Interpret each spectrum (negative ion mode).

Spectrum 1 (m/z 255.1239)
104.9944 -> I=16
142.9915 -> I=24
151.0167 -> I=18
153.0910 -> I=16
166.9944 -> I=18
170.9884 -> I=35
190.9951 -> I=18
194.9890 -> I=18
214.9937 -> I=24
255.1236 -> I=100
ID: No confident formula. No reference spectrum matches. The spectrum may be mixed. Retention 5.5 min. Collision energy 40.

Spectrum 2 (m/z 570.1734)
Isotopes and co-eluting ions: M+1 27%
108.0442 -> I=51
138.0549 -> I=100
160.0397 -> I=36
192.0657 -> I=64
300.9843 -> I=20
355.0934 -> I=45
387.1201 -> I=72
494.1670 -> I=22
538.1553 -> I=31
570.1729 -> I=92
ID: No confident formula. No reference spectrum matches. Retention 5.4 min. Collision energy 40.

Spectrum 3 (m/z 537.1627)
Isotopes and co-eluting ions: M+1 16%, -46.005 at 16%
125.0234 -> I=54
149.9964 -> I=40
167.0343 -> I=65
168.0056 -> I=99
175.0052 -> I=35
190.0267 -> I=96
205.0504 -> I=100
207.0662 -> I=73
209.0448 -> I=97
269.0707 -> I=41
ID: No confident formula. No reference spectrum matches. Retention 5.5 min. Collision energy 40.

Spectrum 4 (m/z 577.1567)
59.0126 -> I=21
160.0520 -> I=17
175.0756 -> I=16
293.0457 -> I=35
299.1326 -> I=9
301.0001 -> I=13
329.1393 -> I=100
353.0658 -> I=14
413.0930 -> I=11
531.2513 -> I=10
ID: Composition C27H29O14-; not identified further. The spectrum may be mixed. Retention 5.4 min. Collision energy 40.

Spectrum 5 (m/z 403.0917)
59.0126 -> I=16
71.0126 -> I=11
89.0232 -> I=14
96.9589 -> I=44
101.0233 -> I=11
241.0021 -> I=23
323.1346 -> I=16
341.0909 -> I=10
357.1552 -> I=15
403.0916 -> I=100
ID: No confident formula. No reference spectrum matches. The spectrum may be mixed. Retention 5.4 min. Collision energy 40.

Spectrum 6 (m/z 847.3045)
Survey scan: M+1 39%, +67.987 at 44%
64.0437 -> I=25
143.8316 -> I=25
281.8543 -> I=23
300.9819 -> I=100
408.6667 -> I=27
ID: Tentative composition C41H51O19-. Another ion of the same compound would help confirm this. Some main peaks are unassigned, so the spectrum may be mixed. Retention 5.5 min. Collision energy 40.

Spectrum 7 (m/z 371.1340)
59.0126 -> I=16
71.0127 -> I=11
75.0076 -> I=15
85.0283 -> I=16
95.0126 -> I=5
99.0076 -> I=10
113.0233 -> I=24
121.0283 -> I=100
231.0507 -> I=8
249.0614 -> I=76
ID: Composition C17H23O9-; not identified further. A better scan would help confirm this. The spectrum may be mixed. Retention 5.5 min. Collision energy 40.
Peak formulas, by exact mass: 121.0283 C7H5O2-; 113.0233 C5H5O3-; 99.0076 C4H3O3-; 95.0126 C5H3O2-; 85.0283 C4H5O2-; 75.0076 C2H3O3-; 71.0127 C3H3O2-; 59.0126 C2H3O2-

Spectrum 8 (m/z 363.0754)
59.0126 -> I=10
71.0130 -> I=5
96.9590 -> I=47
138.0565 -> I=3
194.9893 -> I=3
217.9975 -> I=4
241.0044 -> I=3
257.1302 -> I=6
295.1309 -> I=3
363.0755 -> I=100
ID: Formula candidates: C14H19O9S-, score 0.33. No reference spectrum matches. The spectrum may be mixed. Retention 5.4 min. Collision energy 40.

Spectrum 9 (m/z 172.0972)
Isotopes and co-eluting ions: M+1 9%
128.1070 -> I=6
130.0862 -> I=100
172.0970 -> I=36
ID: Tentatively N-acetyl-l-leucine, CC(=O)NC(CC(C)C)C(=O)O or a related isomer (C8H15NO3, [M-H]-). Class: Carboxylic acids and derivatives. Retention 5.5 min. Collision energy 40.
Ranked candidates for C8H15NO3 [M-H]-: N-acetyl-l-leucine, CC(=O)NC(CC(C)C)C(=O)O: 52%; N-Acetyl-allo-isoleucine, CCC(C)C(NC(C)=O)C(=O)O: 19%; none of these: 29%
Peak formulas, by exact mass: 172.0970 C8H14NO3- precursor; 130.0862 C6H12NO2- (loss of C2H2O); 128.1070 C7H14NO- (loss of CO2)

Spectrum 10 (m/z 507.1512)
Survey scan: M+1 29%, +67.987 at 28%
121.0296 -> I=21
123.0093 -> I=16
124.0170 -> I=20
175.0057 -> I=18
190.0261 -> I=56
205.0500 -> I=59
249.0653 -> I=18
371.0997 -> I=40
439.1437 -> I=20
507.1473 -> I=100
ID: Tentative composition C24H27O12-. Another ion of the same compound would help confirm this. Retention 5.5 min. Collision energy 40.

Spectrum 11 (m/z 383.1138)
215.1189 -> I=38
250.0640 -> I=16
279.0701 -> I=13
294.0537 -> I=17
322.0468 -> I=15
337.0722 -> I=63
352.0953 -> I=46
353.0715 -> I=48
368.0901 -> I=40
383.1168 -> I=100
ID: No confident formula. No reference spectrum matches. The spectrum may be mixed. Retention 5.5 min. Collision energy 40.

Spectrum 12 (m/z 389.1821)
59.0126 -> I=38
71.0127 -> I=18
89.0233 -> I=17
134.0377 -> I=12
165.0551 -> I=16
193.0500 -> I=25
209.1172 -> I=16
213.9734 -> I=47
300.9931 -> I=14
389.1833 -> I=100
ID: Mass differences fit C6H12O6 to 209.1172. No confident formula. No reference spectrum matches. The spectrum may be mixed. Retention 5.5 min. Collision energy 40.

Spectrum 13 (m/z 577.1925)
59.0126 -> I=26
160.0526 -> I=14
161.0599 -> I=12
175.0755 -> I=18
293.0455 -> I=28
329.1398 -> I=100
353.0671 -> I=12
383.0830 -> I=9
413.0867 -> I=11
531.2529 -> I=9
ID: Tentative composition C28H33O13-. The spectrum may be mixed. Retention 5.4 min. Collision energy 40.

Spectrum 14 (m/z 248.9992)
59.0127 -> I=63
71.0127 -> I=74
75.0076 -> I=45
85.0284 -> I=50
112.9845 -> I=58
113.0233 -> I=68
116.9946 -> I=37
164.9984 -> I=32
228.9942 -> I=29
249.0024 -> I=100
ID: No confident formula. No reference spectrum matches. The spectrum may be mixed. Retention 5.5 min. Collision energy 40.

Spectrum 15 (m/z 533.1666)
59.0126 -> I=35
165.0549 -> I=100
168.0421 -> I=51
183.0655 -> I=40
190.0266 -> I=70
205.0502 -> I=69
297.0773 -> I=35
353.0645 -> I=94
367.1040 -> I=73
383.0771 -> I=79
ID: Ion C26H29O12-, likely [M-H]- of C26H30O12; structure open. The spectrum may be mixed. Retention 5.5 min. Collision energy 40.

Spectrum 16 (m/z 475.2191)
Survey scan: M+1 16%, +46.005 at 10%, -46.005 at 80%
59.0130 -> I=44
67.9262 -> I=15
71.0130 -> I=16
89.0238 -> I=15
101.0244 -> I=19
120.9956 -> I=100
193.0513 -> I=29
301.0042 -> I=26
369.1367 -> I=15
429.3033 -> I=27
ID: Tentative composition C22H35O11-. This spectrum alone may not be enough to confirm it. Retention 5.5 min. Collision energy 40.

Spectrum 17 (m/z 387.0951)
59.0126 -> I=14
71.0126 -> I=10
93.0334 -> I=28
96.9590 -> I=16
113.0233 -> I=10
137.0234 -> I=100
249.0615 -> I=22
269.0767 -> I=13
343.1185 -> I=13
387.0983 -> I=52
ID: Formula candidates: C17H15N4O7-, score 0.29. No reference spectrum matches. The spectrum may be mixed. Retention 5.5 min. Collision energy 40.

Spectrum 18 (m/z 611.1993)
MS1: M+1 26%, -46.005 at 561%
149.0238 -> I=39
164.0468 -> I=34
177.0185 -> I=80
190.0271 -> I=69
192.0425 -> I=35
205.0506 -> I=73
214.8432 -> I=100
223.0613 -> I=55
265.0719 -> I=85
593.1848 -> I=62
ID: Tentative composition C28H35O15-. Another ion of the same compound would help confirm this. Retention 5.4 min. Collision energy 40.

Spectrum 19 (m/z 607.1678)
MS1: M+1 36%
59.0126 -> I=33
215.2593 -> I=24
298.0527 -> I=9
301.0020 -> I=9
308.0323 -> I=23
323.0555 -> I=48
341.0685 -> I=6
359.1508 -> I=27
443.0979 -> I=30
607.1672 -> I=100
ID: No confident formula. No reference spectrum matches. Retention 5.4 min. Collision energy 40.

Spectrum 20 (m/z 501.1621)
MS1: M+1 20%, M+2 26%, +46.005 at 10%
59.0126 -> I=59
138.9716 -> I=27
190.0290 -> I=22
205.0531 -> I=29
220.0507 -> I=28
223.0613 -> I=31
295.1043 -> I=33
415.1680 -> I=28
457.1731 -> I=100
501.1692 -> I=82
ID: No confident formula. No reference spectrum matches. Retention 5.4 min. Collision energy 40.

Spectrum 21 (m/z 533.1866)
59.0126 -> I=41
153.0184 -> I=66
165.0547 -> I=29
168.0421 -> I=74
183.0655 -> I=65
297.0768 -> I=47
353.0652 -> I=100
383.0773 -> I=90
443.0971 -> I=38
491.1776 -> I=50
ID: No confident formula. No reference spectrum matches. The spectrum may be mixed. Retention 5.4 min. Collision energy 40.

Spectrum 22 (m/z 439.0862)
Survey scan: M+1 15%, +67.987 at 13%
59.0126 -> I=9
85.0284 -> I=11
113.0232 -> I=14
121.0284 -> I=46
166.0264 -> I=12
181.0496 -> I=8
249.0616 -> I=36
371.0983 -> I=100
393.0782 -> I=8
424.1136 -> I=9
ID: Composition C17H20NaO12-; not identified further. Another ion of the same compound would help confirm this. Retention 5.5 min. Collision energy 40.

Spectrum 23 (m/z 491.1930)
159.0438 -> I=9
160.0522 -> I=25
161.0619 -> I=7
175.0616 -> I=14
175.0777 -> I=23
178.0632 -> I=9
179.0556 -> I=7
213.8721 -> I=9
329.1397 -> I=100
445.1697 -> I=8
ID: Tentative composition C25H31O10-. The spectrum may be mixed. Retention 5.5 min. Collision energy 40.

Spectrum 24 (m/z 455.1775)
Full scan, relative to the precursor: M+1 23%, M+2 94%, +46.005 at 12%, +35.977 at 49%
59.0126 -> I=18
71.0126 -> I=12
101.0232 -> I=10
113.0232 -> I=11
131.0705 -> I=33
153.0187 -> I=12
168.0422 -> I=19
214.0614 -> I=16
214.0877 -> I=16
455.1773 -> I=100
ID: Mass differences fit C12H20O10 to 131.0705. No confident formula. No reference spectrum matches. Retention 5.4 min. Collision energy 40.

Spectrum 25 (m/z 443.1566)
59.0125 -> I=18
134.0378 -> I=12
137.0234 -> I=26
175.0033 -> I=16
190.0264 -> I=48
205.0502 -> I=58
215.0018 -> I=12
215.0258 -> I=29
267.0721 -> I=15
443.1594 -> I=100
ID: No confident formula. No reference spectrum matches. The spectrum may be mixed. Retention 5.5 min. Collision energy 40.

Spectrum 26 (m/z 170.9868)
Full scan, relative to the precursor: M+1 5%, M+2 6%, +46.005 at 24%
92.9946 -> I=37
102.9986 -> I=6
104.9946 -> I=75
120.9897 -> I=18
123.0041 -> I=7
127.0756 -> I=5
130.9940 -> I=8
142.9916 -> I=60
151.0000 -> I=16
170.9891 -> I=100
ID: Mass differences fit CO to 142.9916. No confident formula. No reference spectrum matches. Retention 5.5 min. Collision energy 40.

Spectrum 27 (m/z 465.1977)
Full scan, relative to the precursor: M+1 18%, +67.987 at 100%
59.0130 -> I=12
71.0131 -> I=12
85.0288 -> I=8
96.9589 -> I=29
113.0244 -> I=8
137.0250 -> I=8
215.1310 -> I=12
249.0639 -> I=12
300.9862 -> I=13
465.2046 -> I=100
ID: No confident formula. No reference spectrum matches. Retention 5.5 min. Collision energy 40.

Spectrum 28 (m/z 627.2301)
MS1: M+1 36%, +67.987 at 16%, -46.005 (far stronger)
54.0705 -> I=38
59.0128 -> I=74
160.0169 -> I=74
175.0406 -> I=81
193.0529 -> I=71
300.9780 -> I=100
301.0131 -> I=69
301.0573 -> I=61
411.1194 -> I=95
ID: Composition C29H39O15-; not identified further. Another ion of the same compound would help confirm this. Retention 5.4 min. Collision energy 40.

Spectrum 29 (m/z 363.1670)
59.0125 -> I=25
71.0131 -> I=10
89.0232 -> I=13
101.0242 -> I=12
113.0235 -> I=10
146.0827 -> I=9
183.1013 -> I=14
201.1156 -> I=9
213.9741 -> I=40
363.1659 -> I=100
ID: Mass differences fit C6H12O6 to 183.1013. No confident formula. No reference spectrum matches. The spectrum may be mixed. Retention 5.5 min. Collision energy 40.

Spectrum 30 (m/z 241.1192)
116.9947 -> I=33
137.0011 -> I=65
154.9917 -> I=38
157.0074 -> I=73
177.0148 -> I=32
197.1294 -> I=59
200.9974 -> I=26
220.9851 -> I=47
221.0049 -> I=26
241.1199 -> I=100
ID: No confident formula. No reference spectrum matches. The spectrum may be mixed. Retention 5.5 min. Collision energy 40.

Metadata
Organism or sample type: Triticum aestivum
Mass spectrometer: Thermo Q Exactive HF-X Orbitrap
Strain: Zhoumai 22
Material: grain
Extract: 80% methanol
Method: negative polarity, C18
Sample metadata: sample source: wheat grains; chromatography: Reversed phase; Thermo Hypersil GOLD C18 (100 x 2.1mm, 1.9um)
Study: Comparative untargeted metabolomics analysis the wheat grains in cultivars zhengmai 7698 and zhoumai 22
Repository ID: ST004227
